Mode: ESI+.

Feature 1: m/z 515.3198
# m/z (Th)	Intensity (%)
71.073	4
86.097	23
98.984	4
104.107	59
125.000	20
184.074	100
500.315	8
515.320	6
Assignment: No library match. Formula: undetermined. By mass alone: 104.107 C5H14NO+, 86.097 C5H12N+. Retention time: 16.9 min.

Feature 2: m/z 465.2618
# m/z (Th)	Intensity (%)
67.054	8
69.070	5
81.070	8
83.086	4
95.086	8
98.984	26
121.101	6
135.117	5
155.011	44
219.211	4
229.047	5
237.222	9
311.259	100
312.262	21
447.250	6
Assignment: Tentatively the lipid LPG 16:1 (C22H43O9P, [M+H-H2O]+). Retention time: 16.1 min.
Fragment ions: m/z 67.054 C5H7+; m/z 69.070 C5H9+; m/z 81.070 C6H9+; m/z 83.086 C6H11+; m/z 95.086 C7H11+; m/z 98.984 H4O4P+; m/z 121.101 C9H13+; m/z 135.117 C10H15+; m/z 155.011 C3H8O5P+; m/z 219.211 C16H27+; m/z 229.047 C6H14O7P+; m/z 237.222 C16H29O+; m/z 311.259 C19H35O3+ loss of C3H7O5P; m/z 447.250 C22H40O7P+ loss of H2O

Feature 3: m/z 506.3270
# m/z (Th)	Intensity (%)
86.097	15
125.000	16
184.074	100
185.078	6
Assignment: C25H49NO7P+; most likely C25H48NO7P as [M+H]+. No structure assigned. Retention time: 16.6 min.
Fragment ions: m/z 86.097 C5H12N+; m/z 125.000 C2H6O4P+; m/z 184.074 C5H15NO4P+

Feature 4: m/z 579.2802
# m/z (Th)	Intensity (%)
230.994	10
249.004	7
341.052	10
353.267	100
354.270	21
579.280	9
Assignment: Likely the lipid SQMG 16:0 (C25H48O11S, [M+Na]+). Retention time: 15.9 min.
Fragment ions: m/z 341.052 C9H18NaO10S+; m/z 579.280 C25H48NaO11S+ precursor

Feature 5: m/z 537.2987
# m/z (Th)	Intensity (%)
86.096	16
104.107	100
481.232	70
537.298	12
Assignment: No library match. Formula: undetermined. By mass alone: 104.107 C5H14NO+, 86.096 C5H12N+. Retention time: 16.9 min.

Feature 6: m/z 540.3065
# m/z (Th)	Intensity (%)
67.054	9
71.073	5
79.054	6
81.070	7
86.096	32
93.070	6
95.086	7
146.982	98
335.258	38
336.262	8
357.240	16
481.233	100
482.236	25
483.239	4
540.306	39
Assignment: Tentatively the lipid LPC 18:3 (C26H48NO7P, [M+Na]+). Retention time: 16.4 min.
Fragment ions: m/z 67.054 C5H7+; m/z 79.054 C6H7+; m/z 81.070 C6H9+; m/z 86.096 C5H12N+; m/z 93.070 C7H9+; m/z 95.086 C7H11+; m/z 146.982 C2H5NaO4P+; m/z 335.258 C21H35O3+; m/z 481.233 C23H39NaO7P+ loss of C3H9N; m/z 540.306 C26H48NNaO7P+ precursor

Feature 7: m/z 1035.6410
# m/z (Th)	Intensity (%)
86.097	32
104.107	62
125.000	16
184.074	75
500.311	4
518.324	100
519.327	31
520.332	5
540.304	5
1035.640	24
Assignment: Likely the lipid LPC 18:3 (C26H48NO7P, [2M+H]+). This ion alone may not settle the call. Retention time: 16.8 min.
Fragment ions: m/z 86.097 C5H12N+; m/z 104.107 C5H14NO+; m/z 125.000 C2H6O4P+; m/z 184.074 C5H15NO4P+; m/z 518.324 C26H49NO7P+; m/z 1035.640 C52H97N2O14P2+ precursor

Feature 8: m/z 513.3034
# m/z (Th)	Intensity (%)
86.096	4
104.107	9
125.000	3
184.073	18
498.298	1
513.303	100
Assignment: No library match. Formula: undetermined. By mass alone: 104.107 C5H14NO+, 86.096 C5H12N+. Retention time: 15.7 min.

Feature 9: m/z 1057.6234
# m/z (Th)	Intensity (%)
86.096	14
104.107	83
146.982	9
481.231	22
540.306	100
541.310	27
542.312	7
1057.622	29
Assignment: Tentative composition C52H96N2NaO14P2+. This ion alone may not settle the call. Retention time: 16.8 min.

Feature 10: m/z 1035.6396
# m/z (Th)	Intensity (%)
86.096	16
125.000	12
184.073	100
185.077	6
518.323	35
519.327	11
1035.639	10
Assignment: Tentatively the lipid LPC 18:3 (C26H48NO7P, [2M+H]+). This ion alone may not settle the call. Retention time: 16.4 min.
Fragment ions: m/z 86.096 C5H12N+; m/z 125.000 C2H6O4P+; m/z 184.073 C5H15NO4P+; m/z 518.323 C26H49NO7P+; m/z 1035.639 C52H97N2O14P2+ precursor

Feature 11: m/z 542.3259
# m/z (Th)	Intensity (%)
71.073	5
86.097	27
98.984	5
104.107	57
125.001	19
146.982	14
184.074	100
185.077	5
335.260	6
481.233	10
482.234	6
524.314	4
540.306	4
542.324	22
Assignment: Likely the lipid LPC 20:5 (C28H48NO7P, [M+H]+). Retention time: 16.6 min.
Fragment ions: m/z 86.097 C5H12N+; m/z 98.984 H4O4P+; m/z 104.107 C5H14NO+; m/z 125.001 C2H6O4P+; m/z 184.074 C5H15NO4P+; m/z 335.260 C21H35O3+; m/z 524.314 C28H47NO6P+ loss of H2O; m/z 542.324 C28H49NO7P+ precursor

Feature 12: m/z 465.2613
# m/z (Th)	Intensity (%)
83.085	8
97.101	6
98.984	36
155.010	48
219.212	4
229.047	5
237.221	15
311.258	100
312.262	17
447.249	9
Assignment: Tentatively the lipid LPG 16:1 (C22H43O9P, [M+H-H2O]+). Retention time: 17.2 min.
Fragment ions: m/z 83.085 C6H11+; m/z 97.101 C7H13+; m/z 98.984 H4O4P+; m/z 155.010 C3H8O5P+; m/z 219.212 C16H27+; m/z 229.047 C6H14O7P+; m/z 237.221 C16H29O+; m/z 311.258 C19H35O3+ loss of C3H7O5P; m/z 447.249 C22H40O7P+ loss of H2O

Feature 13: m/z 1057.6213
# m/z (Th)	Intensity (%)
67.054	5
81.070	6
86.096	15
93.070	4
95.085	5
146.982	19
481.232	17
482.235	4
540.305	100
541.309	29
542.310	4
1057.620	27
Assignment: Tentative composition C52H96N2NaO14P2+. Much of the strong signal is not assigned to this ion. Retention time: 16.4 min.

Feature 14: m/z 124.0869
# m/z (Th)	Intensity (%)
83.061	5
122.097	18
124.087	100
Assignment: Tentative composition C6H10N3+. Retention time: 16.7 min.

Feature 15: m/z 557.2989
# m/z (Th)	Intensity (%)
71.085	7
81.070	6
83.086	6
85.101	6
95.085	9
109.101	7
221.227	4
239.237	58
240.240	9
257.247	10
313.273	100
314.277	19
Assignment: Tentatively the lipid SQMG 16:0 (C25H48O11S, [M+H]+). Retention time: 15.8 min.
Fragment ions: m/z 71.085 C5H11+; m/z 81.070 C6H9+; m/z 83.086 C6H11+; m/z 85.101 C6H13+; m/z 95.085 C7H11+; m/z 109.101 C8H13+; m/z 221.227 C16H29+; m/z 239.237 C16H31O+; m/z 257.247 C16H33O2+; m/z 313.273 C19H37O3+

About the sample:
Organism: Pseudo-nitzschia multistriata
Acquired on: Bruker Daltonics maXis series
This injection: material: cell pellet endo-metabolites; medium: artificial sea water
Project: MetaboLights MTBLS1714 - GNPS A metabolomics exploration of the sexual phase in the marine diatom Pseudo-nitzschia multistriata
Keywords: GNPS Metabolomics MetaboLights
